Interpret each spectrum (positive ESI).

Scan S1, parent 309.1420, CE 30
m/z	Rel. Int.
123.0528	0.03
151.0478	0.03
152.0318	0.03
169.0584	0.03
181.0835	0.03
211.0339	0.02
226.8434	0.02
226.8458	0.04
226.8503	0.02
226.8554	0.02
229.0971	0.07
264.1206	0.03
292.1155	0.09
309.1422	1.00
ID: C13H22N2NaO5+; most likely C13H22N2O5 as [M+Na]+. No structure assigned. Likely class: Carboxylic acids and derivatives.
Peak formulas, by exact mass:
  309.1422 C13H22N2NaO5+ precursor
  292.1155 C13H19NNaO5+ loss of NH3
  264.1206 C12H19NNaO4+ loss of CH3NO
  181.0835 C8H14NaO3+ loss of C5H8N2O2
  169.0584 C5H10N2NaO3+ loss of C8H12O2
  152.0318 C5H7NNaO3+ loss of C8H15NO2
  151.0478 C5H8N2NaO2+ loss of C8H14O3
  123.0528 C4H8N2NaO+ loss of C9H14O4

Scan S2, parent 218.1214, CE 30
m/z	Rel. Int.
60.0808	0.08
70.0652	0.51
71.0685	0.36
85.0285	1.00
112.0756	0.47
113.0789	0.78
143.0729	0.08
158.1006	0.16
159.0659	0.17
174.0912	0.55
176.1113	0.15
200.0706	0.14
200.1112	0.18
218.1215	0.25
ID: The ion is C9H17N2O4+. The selected precursor is its M+1 isotope peak.

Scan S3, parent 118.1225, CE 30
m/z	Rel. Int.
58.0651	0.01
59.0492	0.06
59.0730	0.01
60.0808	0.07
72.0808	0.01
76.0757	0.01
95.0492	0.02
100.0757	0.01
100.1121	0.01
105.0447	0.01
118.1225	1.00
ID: Likely 2-methylcholine, CC(O)C[N+](C)(C)C (C6H16NO, [M]+). Likely class: Organonitrogen compounds.
Structure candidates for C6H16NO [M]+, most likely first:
  2-methylcholine, CC(O)C[N+](C)(C)C, p=71%
  3-hydroxypropyl(trimethyl)azanium, C[N+](C)(C)CCCO, p=12%
  something else, p=17%
Peak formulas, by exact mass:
  118.1225 C6H16NO+ precursor
  100.1121 C6H14N+ loss of H2O
  76.0757 C3H10NO+ loss of C3H6
  72.0808 C4H10N+ loss of C2H6O
  60.0808 C3H10N+ protonated trimethylamine
  59.0492 C3H7O+ loss of C3H9N
  58.0651 C3H8N+ dimethyliminium

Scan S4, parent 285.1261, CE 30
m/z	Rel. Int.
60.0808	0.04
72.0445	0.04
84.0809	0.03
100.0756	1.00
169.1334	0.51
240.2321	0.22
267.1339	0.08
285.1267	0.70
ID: C13H21N2O3S+; most likely C13H20N2O3S as [M+H]+. No structure assigned.
Structure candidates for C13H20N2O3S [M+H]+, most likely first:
  CC(=O)NCCCNCc1ccc(S(C)(=O)=O)cc1 (in silico), p=16%
  something else, p=84%
Peak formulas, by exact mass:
  285.1267 C13H21N2O3S+ precursor
  169.1334 C9H17N2O+ loss of C4H4O2S
  100.0756 C5H10NO+ loss of C8H11NO2S
  72.0445 C3H6NO+

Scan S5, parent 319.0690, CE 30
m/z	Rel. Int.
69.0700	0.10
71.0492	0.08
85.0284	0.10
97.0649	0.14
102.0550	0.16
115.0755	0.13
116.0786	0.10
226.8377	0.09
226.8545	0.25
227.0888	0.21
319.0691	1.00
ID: C13H16KN2O5+; most likely C13H16N2O5 as [M+K]+. No structure assigned. Likely class: Carboxylic acids and derivatives. This ion alone may not settle the call.
Peak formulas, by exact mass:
  319.0691 C13H16KN2O5+ precursor
  115.0755 C6H11O2+
  102.0550 C4H8NO2+
  97.0649 C6H9O+
  85.0284 C4H5O2+
  71.0492 C4H7O+
  69.0700 C5H9+

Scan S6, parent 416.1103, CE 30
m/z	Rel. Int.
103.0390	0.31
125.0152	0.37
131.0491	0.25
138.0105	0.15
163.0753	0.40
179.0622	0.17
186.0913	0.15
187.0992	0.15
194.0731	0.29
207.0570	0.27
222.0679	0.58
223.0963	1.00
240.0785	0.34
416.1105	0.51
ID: Mass differences fit C6H8O6 to 240.0785. Tentative formulas, best first: C17H23NO9P+, score 0.77; C18H23ClNO8+, score 0.10. If C17H23NO9P+: fragments: 240.0785 C11H15NO3P+, 223.0963 C12H15O4+, 186.0913 C12H12NO+, 163.0753 C10H11O2+, 131.0491 C9H7O+, 103.0390 C4H7O3+. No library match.

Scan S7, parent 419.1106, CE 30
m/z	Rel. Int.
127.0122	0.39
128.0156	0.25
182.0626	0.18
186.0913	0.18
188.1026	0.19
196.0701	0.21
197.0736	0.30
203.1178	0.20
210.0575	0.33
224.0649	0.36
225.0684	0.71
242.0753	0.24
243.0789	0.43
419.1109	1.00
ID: Mass differences fit C6H8O6 to 243.0789. Formula: undetermined. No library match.

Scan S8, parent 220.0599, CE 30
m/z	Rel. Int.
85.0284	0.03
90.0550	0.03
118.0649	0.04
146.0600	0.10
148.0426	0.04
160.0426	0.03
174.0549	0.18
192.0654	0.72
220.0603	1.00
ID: [M+H]+ of C11H9NO4; best candidate, uncertain: 4-hydroxy-8-methoxyquinoline-2-carboxylic acid, COc1cccc2c(O)cc(C(=O)O)nc12. Likely class: Quinolines and derivatives.
Structure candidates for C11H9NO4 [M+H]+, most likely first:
  4-hydroxy-8-methoxyquinoline-2-carboxylic acid, COc1cccc2c(O)cc(C(=O)O)nc12, p=55%
  something else, p=45%
Peak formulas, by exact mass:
  220.0603 C11H10NO4+ precursor
  192.0654 C10H10NO3+ loss of CO
  174.0549 C10H8NO2+ loss of CH2O2
  146.0600 C9H8NO+ loss of C2H2O3
  118.0649 C8H8N+ loss of C3H2O4

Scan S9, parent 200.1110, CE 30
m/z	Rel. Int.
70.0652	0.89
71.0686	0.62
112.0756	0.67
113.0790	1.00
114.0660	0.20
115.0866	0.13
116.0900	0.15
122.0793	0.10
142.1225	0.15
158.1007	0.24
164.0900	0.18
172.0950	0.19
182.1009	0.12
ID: Best ion formula, uncertain: C9H15N2O3+. The selected precursor is its M+1 isotope peak.

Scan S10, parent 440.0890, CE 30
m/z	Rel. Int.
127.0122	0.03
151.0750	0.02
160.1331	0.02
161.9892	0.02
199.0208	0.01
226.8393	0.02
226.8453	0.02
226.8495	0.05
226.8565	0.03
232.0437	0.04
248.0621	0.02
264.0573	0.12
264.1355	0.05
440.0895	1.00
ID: Mass differences fit C6H8O6 to 264.0573. Fragments with one fitting formula: 160.1331 C8H18NO2+. Formula: undetermined. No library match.

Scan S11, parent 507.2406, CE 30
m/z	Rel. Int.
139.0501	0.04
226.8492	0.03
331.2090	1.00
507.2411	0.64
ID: Mass differences fit C6H8O6 to 331.2090. Formula: undetermined. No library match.

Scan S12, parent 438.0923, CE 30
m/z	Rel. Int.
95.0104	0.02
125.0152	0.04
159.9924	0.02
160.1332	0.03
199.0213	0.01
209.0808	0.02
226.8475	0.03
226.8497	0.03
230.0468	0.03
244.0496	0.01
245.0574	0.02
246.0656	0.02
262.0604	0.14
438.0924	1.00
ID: Mass differences fit C6H8O6 to 262.0604. Fragments with one fitting formula: 160.1332 C8H18NO2+. Tentative formulas, best first: C18H22ClNNaO8+, score 0.14. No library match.

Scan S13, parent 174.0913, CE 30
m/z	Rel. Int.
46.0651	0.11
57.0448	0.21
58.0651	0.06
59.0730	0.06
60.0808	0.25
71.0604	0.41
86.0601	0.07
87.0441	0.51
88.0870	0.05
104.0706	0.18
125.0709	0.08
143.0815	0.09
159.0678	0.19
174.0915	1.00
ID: The ion is C11H12NO+. Possibly formed in the source.

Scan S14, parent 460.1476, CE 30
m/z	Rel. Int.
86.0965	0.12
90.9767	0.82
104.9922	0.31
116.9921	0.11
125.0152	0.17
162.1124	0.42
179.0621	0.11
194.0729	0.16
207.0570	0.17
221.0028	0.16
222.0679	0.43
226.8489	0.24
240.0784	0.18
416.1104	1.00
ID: Fragments with one fitting formula: 162.1124 C7H16NO3+, 86.0965 C5H12N+. Formula: undetermined. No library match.

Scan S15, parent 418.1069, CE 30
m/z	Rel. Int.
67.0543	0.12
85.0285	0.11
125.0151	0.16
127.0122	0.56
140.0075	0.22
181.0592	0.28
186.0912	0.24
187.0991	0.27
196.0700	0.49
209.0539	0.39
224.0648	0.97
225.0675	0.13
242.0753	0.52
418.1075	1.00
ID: Mass differences fit C6H8O6 to 242.0753. Fragments with one fitting formula: 85.0285 C4H5O2+, 67.0543 C5H7+. Formula: undetermined. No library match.

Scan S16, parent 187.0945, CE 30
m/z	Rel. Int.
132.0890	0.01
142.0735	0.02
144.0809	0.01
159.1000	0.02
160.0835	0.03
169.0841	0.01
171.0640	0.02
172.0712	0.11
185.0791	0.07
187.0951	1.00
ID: Best ion formula, uncertain: C12H12NO+. The selected precursor is its M+1 isotope peak.

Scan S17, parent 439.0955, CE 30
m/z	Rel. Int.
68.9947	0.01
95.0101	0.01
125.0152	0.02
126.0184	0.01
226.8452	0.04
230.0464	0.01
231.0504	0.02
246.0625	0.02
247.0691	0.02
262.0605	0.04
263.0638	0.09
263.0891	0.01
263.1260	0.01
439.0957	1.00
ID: Mass differences fit C6H8O6 to 263.0638. Formula: undetermined. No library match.

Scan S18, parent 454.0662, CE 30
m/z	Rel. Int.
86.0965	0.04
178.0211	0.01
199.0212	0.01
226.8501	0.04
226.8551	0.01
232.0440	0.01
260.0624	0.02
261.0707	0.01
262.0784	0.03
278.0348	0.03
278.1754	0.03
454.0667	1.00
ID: Mass differences fit C6H8O6 to 278.0348. Fragments with one fitting formula: 86.0965 C5H12N+. Commonly read as 86.0965 (leucine or isoleucine immonium), though other structures fit. Formula: undetermined. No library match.

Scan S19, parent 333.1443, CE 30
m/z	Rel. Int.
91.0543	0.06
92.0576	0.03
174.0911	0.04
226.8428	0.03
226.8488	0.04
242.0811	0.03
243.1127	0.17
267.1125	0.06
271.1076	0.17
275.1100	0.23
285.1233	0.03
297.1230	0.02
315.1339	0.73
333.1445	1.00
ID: Best ion formula, uncertain: C17H21N2O5+.
Peak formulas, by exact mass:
  333.1445 C17H21N2O5+ precursor
  315.1339 C17H19N2O4+ loss of H2O
  271.1076 C15H15N2O3+ loss of C2H6O2
  267.1125 C16H15N2O2+ loss of CH6O3
  243.1127 C14H15N2O2+ loss of C3H6O3
  174.0911 C11H12NO+ loss of C6H9NO4
  91.0543 C7H7+

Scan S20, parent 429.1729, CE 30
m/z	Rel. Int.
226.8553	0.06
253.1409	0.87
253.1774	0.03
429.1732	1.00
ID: Best ion formula, uncertain: C18H30NaO10+. This ion alone may not settle the call.
Peak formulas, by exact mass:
  429.1732 C18H30NaO10+ precursor
  253.1409 C12H22NaO4+ loss of C6H8O6

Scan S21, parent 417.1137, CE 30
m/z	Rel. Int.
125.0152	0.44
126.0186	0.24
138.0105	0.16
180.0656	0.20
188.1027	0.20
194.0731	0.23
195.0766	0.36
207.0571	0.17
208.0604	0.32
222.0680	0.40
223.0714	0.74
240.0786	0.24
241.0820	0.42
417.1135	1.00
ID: Mass differences fit C6H8O6 to 241.0820. Fragments with one fitting formula: 126.0186 C5H4NO3+. Formula: undetermined. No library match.

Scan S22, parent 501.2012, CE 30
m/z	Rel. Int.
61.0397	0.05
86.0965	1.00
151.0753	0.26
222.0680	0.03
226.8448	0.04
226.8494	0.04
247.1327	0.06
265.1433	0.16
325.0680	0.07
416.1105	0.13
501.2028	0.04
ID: Fragments with one fitting formula: 151.0753 C9H11O2+, 86.0965 C5H12N+. Commonly read as 86.0965 (leucine or isoleucine immonium), though other structures fit. Formula: undetermined. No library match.

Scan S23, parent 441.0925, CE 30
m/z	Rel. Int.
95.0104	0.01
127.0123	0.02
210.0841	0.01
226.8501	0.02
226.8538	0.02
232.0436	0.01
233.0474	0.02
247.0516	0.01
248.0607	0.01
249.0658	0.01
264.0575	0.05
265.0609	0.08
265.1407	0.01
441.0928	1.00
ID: Mass differences fit C6H8O6 to 265.0609. Formula: undetermined. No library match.

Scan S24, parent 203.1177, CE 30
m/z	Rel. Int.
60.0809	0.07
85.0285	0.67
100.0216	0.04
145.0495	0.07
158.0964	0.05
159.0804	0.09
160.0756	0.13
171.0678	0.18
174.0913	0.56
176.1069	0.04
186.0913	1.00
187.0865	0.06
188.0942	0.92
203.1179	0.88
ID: Mass differences fit NH3 to 186.0913. Formula: undetermined. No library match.

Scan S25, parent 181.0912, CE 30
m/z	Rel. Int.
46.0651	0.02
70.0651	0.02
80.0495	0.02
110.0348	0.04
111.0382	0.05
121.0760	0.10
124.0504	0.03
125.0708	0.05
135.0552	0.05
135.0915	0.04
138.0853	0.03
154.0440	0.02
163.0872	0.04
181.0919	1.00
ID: Mass differences fit HNCO to 138.0853. Formula: undetermined. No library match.

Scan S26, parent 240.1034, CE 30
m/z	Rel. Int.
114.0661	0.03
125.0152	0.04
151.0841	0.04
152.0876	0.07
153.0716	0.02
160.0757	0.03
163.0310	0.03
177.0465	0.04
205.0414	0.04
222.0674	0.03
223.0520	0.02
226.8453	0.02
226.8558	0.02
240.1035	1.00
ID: Best ion formula, uncertain: C9H16N2NaO4+. The selected precursor is its M+1 isotope peak.

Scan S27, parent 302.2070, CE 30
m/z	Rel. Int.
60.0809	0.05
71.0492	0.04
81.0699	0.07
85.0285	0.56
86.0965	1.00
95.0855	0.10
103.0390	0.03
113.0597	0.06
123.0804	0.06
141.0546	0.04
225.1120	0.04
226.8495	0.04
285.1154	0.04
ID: Fragments with one fitting formula: 123.0804 C8H11O+, 113.0597 C6H9O2+, 95.0855 C7H11+, 86.0965 C5H12N+, 85.0285 C4H5O2+, 81.0699 C6H9+, 60.0809 C3H10N+. Commonly read as 86.0965 (leucine or isoleucine immonium), 85.0285 (the acylcarnitine marker), though other structures fit. Tentative formulas, best first: C14H28N3O4+, score 0.35. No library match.

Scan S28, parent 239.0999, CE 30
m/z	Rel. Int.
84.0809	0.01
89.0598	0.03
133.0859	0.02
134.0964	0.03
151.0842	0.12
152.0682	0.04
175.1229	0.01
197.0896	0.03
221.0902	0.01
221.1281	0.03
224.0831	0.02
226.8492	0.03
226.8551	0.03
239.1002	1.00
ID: C9H16N2NaO4+; most likely C9H16N2O4 as [M+Na]+. No structure assigned. Likely class: Carboxylic acids and derivatives.
Structure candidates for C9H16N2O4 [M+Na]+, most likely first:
  2,5-Bis(acetylamino)pentanoic acid, CC(=O)NCCCC(NC(C)=O)C(=O)O, p=26%
  something else, p=74%
Peak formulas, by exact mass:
  239.1002 C9H16N2NaO4+ precursor
  221.0902 C9H14N2NaO3+ loss of H2O
  197.0896 C7H14N2NaO3+ loss of C2H2O
  152.0682 C6H11NNaO2+ loss of C3H5NO2
  151.0842 C6H12N2NaO+ loss of C3H4O3
  133.0859 C6H13O3+ loss of C3H3N2NaO
  89.0598 C4H9O2+ loss of C5H7N2NaO2
  84.0809 C5H10N+ loss of C4H6NNaO4

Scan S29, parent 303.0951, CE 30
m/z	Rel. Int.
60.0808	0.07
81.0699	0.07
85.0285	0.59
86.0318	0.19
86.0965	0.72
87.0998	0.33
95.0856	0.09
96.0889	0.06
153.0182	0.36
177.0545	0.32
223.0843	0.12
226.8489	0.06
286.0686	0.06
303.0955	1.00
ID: Fragments with one fitting formula: 95.0856 C7H11+, 86.0965 C5H12N+, 85.0285 C4H5O2+, 81.0699 C6H9+, 60.0808 C3H10N+. Commonly read as 86.0965 (leucine or isoleucine immonium), 85.0285 (the acylcarnitine marker), though other structures fit. Tentative formulas, best first: C8H20N2O8P+, score 0.11. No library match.
